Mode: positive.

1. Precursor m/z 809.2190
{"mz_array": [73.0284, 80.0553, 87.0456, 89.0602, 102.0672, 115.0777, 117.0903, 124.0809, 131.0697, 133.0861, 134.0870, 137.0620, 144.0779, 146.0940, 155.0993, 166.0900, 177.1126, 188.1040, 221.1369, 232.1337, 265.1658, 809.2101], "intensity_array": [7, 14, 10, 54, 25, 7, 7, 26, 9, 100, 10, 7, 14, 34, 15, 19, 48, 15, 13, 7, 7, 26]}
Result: Fragments with one fitting formula: 89.0602 C4H9O2+, 87.0456 C4H7O2+, 73.0284 C3H5O2+. Possible markers: 89.0602 (polyethylene glycol unit). Retention time: 5.4 min.

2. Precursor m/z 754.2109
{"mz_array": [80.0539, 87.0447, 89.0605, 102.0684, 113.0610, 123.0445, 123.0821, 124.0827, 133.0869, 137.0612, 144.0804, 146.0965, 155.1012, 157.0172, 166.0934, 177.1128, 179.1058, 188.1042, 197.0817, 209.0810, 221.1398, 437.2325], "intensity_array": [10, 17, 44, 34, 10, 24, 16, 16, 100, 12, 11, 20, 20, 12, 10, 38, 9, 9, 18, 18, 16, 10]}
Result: Fragments with one fitting formula: 89.0605 C4H9O2+, 87.0447 C4H7O2+. Possible markers: 89.0605 (polyethylene glycol unit). Retention time: 5.4 min.

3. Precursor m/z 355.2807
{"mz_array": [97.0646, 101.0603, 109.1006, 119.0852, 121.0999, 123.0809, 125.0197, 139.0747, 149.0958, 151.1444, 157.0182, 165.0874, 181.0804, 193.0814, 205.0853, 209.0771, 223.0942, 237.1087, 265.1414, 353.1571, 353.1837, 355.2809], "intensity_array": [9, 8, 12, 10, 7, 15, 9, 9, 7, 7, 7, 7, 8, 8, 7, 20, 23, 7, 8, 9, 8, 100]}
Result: Ion formula probably C21H39O4+. This spectrum alone may not be enough to confirm it. Retention time: 7.8 min.

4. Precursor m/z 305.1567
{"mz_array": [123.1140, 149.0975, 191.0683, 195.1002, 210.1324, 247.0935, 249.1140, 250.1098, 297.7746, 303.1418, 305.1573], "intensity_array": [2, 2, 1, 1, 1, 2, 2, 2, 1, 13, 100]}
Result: Tentative formulas, best first: C12H26NaO7+ (score 0.09, explains 57%). Retention time: 12.4 min.

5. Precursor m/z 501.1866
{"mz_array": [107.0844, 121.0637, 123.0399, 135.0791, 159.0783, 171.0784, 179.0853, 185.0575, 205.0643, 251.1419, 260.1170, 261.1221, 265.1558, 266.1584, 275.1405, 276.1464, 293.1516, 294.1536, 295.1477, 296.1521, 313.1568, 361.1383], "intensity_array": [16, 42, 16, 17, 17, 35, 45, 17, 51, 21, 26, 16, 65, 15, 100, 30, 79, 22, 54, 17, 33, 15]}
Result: Likely Fluticasone propionate, CCC(=O)OC1(C(=O)SCF)C(C)CC2C3CC(F)C4=CC(=O)C=CC4(C)C3(F)C(O)CC21C (C25H31F3O5S, [M+H]+). Likely class: Steroids and steroid derivatives. Confidence 0.83. Retention time: 6.6 min.
Structure candidates for C25H31F3O5S [M+H]+, most likely first: Fluticasone propionate, CCC(=O)OC1(C(=O)SCF)C(C)CC2C3CC(F)C4=CC(=O)C=CC4(C)C3(F)C(O)CC21C (83%) | none of these (17%)
Annotated peaks: 107.0844 = C8H11+ | 121.0637 = C8H9O+ | 135.0791 = C9H11O+ | 185.0575 = C10H8F3+ | 251.1419 = C18H19O+ | 313.1568 = C23H21O+

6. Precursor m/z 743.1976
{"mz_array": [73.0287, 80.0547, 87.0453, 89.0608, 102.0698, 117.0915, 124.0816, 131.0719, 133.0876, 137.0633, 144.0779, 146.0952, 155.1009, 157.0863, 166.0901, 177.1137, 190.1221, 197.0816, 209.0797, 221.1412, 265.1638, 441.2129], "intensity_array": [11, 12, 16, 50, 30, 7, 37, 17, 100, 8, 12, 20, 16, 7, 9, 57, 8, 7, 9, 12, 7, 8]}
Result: Fragments with one fitting formula: 89.0608 C4H9O2+, 87.0453 C4H7O2+, 73.0287 C3H5O2+. Possible markers: 89.0608 (polyethylene glycol unit). Retention time: 5.3 min.

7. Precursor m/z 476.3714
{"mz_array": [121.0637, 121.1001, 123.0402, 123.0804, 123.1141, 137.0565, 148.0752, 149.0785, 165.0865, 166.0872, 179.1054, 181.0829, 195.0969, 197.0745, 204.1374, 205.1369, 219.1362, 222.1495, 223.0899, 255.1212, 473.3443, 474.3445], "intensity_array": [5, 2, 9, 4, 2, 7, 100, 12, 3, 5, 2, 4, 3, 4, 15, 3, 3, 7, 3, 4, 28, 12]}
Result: Tentative formulas, best first: C24H50N3O6+ (score 0.15, explains 84%). Retention time: 7.6 min.

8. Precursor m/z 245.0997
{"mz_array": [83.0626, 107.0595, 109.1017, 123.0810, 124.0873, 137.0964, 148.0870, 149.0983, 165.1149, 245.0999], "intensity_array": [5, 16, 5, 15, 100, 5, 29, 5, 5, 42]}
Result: Tentative formulas, best first: C15H17OS+ (score 0.70, explains 69%); C11H17O6+ (score 0.14, explains 69%). If C15H17OS+: assigned ions: 137.0964 C9H13O+, 109.1017 C8H13+. Retention time: 13.1 min.

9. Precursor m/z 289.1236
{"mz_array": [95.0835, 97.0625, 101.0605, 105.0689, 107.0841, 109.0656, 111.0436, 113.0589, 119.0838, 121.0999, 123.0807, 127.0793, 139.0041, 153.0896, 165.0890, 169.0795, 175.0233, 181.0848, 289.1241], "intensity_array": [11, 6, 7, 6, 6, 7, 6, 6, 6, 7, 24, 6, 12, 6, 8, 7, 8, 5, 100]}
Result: Tentative formulas, best first: C11H22NaO7+ (score 0.21, explains 90%). Retention time: 6.8 min.

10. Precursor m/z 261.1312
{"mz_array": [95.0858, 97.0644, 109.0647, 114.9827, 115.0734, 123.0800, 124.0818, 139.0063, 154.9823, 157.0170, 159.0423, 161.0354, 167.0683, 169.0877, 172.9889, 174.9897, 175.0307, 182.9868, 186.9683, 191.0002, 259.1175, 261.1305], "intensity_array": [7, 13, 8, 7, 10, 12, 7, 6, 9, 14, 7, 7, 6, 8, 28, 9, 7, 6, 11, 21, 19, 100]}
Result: Neutral losses: C6H10O4 to 115.0734. Retention time: 13.5 min.

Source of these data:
Sample origin: Homo sapiens
Mass spectrometer: maXis
Preparation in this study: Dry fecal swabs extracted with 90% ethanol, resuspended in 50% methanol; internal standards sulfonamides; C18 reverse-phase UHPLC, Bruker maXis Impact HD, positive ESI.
Method: C18 RP-UHPLC, positive ESI, Bruker maXis Impact HD
Material: feces (swab extract)
Extract: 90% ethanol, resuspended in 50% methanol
Data set: feeding study
